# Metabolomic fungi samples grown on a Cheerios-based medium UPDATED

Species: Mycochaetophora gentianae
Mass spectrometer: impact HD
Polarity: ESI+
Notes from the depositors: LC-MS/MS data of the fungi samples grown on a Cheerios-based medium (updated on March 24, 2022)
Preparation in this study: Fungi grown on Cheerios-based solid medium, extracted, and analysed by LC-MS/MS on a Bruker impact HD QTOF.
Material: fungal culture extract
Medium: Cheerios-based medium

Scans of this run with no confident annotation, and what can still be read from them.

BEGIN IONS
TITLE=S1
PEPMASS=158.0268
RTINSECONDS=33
113.0284 100
158.0260 49 C6H8NO2S+ (precursor)
112.0204 39 C5H6NS+
140.0148 14
79.0209 8
114.0110 8
115.0261 8
86.0195 5
100.0717 5
END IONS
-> Likely Cc1ncsc1CC(=O)O (C6H7NO2S, [M+H]+). Estimated probability 0.73.
Possible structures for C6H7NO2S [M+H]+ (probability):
  Cc1ncsc1CC(=O)O 73%
  none of these 27%

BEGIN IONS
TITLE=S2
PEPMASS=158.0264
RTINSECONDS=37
113.0289 100
158.0288 40
112.0210 26 C5H6NS+
140.0152 10 C6H6NOS+
115.0218 9 C5H7OS+
79.0200 7
114.0297 7
125.0044 4
106.9915 4
72.9372 4
89.9392 4
END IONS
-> Likely Cc1ncsc1CC(=O)O (C6H7NO2S, [M+H]+). Estimated probability 0.74.
Possible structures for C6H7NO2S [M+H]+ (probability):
  Cc1ncsc1CC(=O)O 74%
  none of these 26%

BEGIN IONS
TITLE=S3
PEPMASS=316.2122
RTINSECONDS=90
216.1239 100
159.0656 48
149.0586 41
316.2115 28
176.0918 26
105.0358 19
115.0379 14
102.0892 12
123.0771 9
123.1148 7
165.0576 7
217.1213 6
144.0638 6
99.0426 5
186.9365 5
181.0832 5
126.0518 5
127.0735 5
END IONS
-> The ion is C16H30NO5+. This scan alone may not settle the call.

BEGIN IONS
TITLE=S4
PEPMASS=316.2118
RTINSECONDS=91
216.1219 100 C10H18NO4+
159.0653 57 C7H11O4+
149.0593 38 C9H9O2+
316.2100 23 C16H30NO5+ (precursor)
176.0918 21 C7H14NO4+
105.0330 18 C7H5O+
115.0359 15
99.0405 13
217.1244 12
123.0827 7
130.1577 6 C8H20N+
179.1158 6
121.1003 5 C9H13+
137.0994 5
181.0472 5
123.1149 4
84.0812 4
144.0647 4
END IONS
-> [M+H]+ of C16H29NO5; a weak lead is COC(=O)CCC(=O)OCCN1C(C)(C)CC(O)CC1(C)C or something close to it. Estimated probability 0.52.
Possible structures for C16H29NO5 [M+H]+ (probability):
  COC(=O)CCC(=O)OCCN1C(C)(C)CC(O)CC1(C)C 41%
  C=C(CC(=O)OC)OOCCN1C(C)(C)CC(O)CC1(C)C 7%
  COC(=O)CCC(=O)OCCN1C(C)(C)CCC(O)C1(C)C 5%
  none of these 47%

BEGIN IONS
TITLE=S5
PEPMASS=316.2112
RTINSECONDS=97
216.1226 100 C10H18NO4+
159.0638 56 C7H11O4+
316.2106 24 C16H30NO5+ (precursor)
176.0893 20
149.0600 19 C9H9O2+
217.1254 17
115.0375 17
105.0347 15
102.0902 10 C5H12NO+
99.0431 10 C5H7O2+
126.0526 8
123.1139 7
81.0703 6 C6H9+
123.0819 6
165.0527 6
150.0612 5
83.0858 5 C6H11+
85.0672 5
END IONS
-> Tentatively COC(=O)CCC(=O)OCCN1C(C)(C)CC(O)CC1(C)C (C16H29NO5, [M+H]+). This scan alone may not settle the call. Estimated probability 0.67.
Possible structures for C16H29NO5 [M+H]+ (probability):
  COC(=O)CCC(=O)OCCN1C(C)(C)CC(O)CC1(C)C 67%
  C=C(CC(=O)OC)OOCCN1C(C)(C)CC(O)CC1(C)C 3%
  none of these 30%

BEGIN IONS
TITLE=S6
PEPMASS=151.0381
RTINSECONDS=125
105.0327 100 C7H5O+
151.0381 24 C8H7O3+ (precursor)
77.0386 13 C6H5+
133.0255 13
95.0493 8 C6H7O+
149.0211 8
123.0434 5
91.0515 4
84.9359 4
END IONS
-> C8H7O3+; most likely C8H6O3 as [M+H]+. No structure assigned. Estimated probability 0.85.
Possible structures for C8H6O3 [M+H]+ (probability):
  Benzoylformic acid, O=C(O)C(=O)c1ccccc1 14%
  3,10-dioxatricyclo[5.2.1.01,5]deca-5,8-dien-4-one, O=C1OCC23C=CC(C=C12)O3 11%
  2-carboxybenzaldehyde, O=Cc1ccccc1C(=O)O 5%
  3a,4-dihydro-2-benzofuran-1,3-dione, O=C1OC(=O)C2CC=CC=C12 4%
  none of these 66%

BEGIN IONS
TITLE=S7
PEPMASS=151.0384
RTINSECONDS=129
105.0328 100 C7H5O+
151.0382 38 C8H7O3+ (precursor)
77.0387 16 C6H5+
133.0268 9
95.0500 8
106.0341 4
78.0400 3
END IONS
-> C8H7O3+; most likely C8H6O3 as [M+H]+. No structure assigned. Estimated probability 0.86.
Possible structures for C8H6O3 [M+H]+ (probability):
  Benzoylformic acid, O=C(O)C(=O)c1ccccc1 14%
  3,10-dioxatricyclo[5.2.1.01,5]deca-5,8-dien-4-one, O=C1OCC23C=CC(C=C12)O3 11%
  2-carboxybenzaldehyde, O=Cc1ccccc1C(=O)O 5%
  3a,4-dihydro-2-benzofuran-1,3-dione, O=C1OC(=O)C2CC=CC=C12 4%
  none of these 66%

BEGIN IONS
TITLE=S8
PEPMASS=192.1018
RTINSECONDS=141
192.1012 100 C11H14NO2+ (precursor)
150.0912 48 C9H12NO+
149.0829 20 C9H11NO+•
134.0581 19
107.0714 14
108.0803 9 C7H10N+
151.0911 9
106.0666 5
145.0720 5
117.0671 4
135.0926 3
121.0638 3 C8H9O+
132.0825 2
174.0889 2
105.0401 2
END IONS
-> The ion is C11H14NO2+. This scan alone may not settle the call. Estimated probability 0.90.

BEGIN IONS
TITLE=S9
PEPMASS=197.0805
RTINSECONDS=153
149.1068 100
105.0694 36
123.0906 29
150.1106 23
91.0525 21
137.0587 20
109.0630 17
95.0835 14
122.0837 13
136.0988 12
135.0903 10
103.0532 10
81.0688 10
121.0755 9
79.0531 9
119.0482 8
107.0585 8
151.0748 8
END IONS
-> Tentative composition C10H13O4+. Some main peaks are unassigned, so the spectrum may be mixed.

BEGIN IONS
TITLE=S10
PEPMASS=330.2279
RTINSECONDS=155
102.0914 100 C5H12NO+
123.1163 41 C9H15+
116.1070 34 C6H14NO+
330.2280 30 C17H32NO5+ (precursor)
165.0179 16
189.0196 15
81.0699 14 C6H9+
128.1068 12 C7H14NO+
84.0794 11
190.0523 10
123.0440 10
129.0540 9 C6H9O3+
149.0571 9
142.1244 9
271.0599 8
103.0942 7
115.0393 7 C5H7O3+
163.0377 7 C9H7O3+
END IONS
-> C17H32NO5+; most likely C17H31NO5 as [M+H]+. No structure assigned. Estimated probability 0.74.
Possible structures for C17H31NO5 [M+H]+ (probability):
  CCOC(=O)CCC(=O)OC1CC(C)(C)N(CCO)C(C)(C)C1 (in silico) 19%
  none of these 81%

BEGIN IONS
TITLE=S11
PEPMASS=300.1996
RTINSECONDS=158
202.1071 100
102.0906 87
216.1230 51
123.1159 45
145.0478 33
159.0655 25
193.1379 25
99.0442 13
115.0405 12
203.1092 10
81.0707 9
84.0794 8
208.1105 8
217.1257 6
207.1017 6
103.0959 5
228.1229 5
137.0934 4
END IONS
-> Probably not a sample metabolite as such: magnesium adduct ion, MgC12H31NO4Na+. Estimated probability 0.56.

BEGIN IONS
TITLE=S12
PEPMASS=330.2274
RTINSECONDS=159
102.0908 100 C5H12NO+
123.1155 39 C9H15+
330.2271 32 C17H32NO5+ (precursor)
81.0693 14 C6H9+
128.1054 11
129.0526 11
149.0608 10
190.0480 9
84.0806 8 C5H10N+
116.1075 8 C6H14NO+
101.0238 8 C4H5O3+
103.0949 8
111.0448 7
207.0289 5
189.0186 5
109.0631 5
169.0868 4
163.0400 4
END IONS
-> C17H32NO5+; most likely C17H31NO5 as [M+H]+. No structure assigned. This scan alone may not settle the call. Estimated probability 0.84.
Possible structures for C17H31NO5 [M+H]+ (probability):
  CCOC(=O)CCC(=O)OC1CC(C)(C)N(CCO)C(C)(C)C1 (in silico) 16%
  CCOC(=O)CCC(=O)OC(C)N1C(C)(C)CC(O)CC1(C)C 3%
  none of these 81%

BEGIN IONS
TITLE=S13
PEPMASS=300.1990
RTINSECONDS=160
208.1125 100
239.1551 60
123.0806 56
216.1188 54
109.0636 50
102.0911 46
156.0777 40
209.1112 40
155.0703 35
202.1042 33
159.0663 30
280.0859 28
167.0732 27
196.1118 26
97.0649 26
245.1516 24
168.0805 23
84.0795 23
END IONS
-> Low-mass fragments fit 102.0911 C5H12NO+, 97.0649 C6H9O+.

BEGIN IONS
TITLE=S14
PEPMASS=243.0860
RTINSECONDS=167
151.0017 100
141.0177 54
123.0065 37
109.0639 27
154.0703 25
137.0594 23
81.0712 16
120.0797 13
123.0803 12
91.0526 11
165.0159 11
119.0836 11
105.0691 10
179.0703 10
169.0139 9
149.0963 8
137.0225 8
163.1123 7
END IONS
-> Low-mass fragments fit 120.0797 C8H10N+, 105.0691 C8H9+.

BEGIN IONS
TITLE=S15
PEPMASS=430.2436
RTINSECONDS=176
216.1227 100 C10H18NO4+
159.0638 35 C7H11O4+ (piece *CCOC(=O)CCC(=O)OC)
115.0382 12 C5H7O3+ (piece *C(=O)CCC(=O)OC)
123.1154 12 C9H15+
217.1274 12
430.2418 10 C21H36NO8+ (precursor)
99.0431 6 C5H7O2+
242.1372 6 C12H20NO4+
84.0802 4 C5H10N+ tetrahydropyridinium (piperidine type)
102.0913 4
176.0915 3
81.0693 3
218.1279 3
160.0696 2
END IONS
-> Likely COC(=O)CCC(=O)OCCN1C(C)(C)CC(OC(=O)CCC(=O)OC)CC1(C)C (C21H35NO8, [M+H]+). Estimated probability 0.78.
Possible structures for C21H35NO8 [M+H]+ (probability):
  COC(=O)CCC(=O)OCCN1C(C)(C)CC(OC(=O)CCC(=O)OC)CC1(C)C 78%
  none of these 22%

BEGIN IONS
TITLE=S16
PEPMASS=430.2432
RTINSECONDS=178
216.1226 100 C10H18NO4+
159.0650 43 C7H11O4+ (piece *CCOC(=O)CCC(=O)OC)
123.1157 22 C9H15+
217.1253 14
115.0375 13
430.2415 12 C21H36NO8+ (precursor)
102.0904 9 C5H12NO+
270.0879 8
242.1400 5
81.0690 5 C6H9+
99.0426 5
176.0897 3
223.0936 3
225.1109 3
298.2002 2
84.0797 2
END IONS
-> Likely COC(=O)CCC(=O)OCCN1C(C)(C)CC(OC(=O)CCC(=O)OC)CC1(C)C (C21H35NO8, [M+H]+). Estimated probability 0.78.
Possible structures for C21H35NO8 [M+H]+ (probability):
  COC(=O)CCC(=O)OCCN1C(C)(C)CC(OC(=O)CCC(=O)OC)CC1(C)C 78%
  none of these 22%

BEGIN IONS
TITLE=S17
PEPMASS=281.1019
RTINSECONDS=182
163.0383 100 C9H7O3+
177.0179 53 C9H5O4+
221.0448 37
217.0860 27 C13H13O3+
193.0491 23 C10H9O4+
189.0901 22 C12H13O2+
199.0753 21 C13H11O2+
191.0339 20 C10H7O4+
121.0275 19 C7H5O2+
175.0392 14 C10H7O3+
147.0442 14 C9H7O2+
245.0813 13
219.0658 12
135.0437 12 C8H7O2+
160.0517 12 C10H8O2+•
227.0707 12
165.0547 11 C9H9O3+
205.0499 11
END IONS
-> Tentatively CC(O)CC(O)Cc1cc2cc(O)cc(O)c2c(=O)o1 (C14H16O6, [M+H]+). Estimated probability 0.56.
Possible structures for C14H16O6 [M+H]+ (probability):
  CC(O)CC(O)Cc1cc2cc(O)cc(O)c2c(=O)o1 56%
  none of these 44%

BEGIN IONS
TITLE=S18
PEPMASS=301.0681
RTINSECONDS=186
259.0602 100 C14H11O5+
191.0696 85 C11H11O3+
192.0726 12
301.0675 12 C14H14NaO6+ (precursor)
97.0654 11 C6H9O+
260.0607 11
190.0605 11
151.0368 9 C6H8NaO3+
149.0947 7 C10H13O+
109.0631 6
163.0767 6
135.0813 6
95.0861 5 C7H11+
285.0371 5 C13H10NaO6+
123.0794 5
113.0592 5 C6H9O2+
119.0837 5
124.0827 5
END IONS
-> Tentative composition C14H14NaO6+. Estimated probability 0.83.

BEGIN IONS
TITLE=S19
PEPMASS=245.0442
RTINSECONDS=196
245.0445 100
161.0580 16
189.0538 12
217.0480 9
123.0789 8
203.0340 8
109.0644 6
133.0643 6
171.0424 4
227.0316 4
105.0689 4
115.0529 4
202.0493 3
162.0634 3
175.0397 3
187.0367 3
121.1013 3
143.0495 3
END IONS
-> Neutral losses: CO to 217.0480, C2H2O to 203.0340, C2H2O3 to 171.0424.

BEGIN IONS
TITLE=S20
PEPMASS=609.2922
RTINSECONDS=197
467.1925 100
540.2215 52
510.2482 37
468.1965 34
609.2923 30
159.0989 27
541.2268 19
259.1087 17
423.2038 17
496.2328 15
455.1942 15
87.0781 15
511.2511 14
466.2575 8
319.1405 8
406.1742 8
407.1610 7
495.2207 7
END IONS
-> Unknown.

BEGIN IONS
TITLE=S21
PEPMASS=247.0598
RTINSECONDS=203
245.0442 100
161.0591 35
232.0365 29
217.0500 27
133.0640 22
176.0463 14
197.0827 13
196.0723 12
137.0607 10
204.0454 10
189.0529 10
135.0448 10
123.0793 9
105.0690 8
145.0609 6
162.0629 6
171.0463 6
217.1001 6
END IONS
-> The ion is C13H11O5+.

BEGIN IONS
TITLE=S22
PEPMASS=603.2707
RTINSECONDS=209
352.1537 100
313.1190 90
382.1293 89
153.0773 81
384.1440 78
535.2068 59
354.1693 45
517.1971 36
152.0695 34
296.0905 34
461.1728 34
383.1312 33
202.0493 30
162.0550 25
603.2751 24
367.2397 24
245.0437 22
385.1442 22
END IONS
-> Neutral losses: C5H8 to 535.2068.

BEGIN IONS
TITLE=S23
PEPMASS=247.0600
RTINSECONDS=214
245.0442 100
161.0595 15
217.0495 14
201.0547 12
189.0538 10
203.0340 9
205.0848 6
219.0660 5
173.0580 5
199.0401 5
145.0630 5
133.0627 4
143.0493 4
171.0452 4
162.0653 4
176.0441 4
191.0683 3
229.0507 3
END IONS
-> The ion is C13H11O5+.

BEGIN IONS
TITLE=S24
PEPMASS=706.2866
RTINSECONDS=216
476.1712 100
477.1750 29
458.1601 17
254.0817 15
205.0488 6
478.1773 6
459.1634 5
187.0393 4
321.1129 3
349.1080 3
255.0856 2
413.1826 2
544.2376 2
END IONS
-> No annotation.

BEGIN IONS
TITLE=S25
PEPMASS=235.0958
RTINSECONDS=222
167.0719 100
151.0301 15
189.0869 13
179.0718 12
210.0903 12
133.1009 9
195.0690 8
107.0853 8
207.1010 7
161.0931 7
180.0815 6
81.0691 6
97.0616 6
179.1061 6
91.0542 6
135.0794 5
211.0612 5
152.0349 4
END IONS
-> The ion is C13H15O4+. This scan alone may not settle the call.
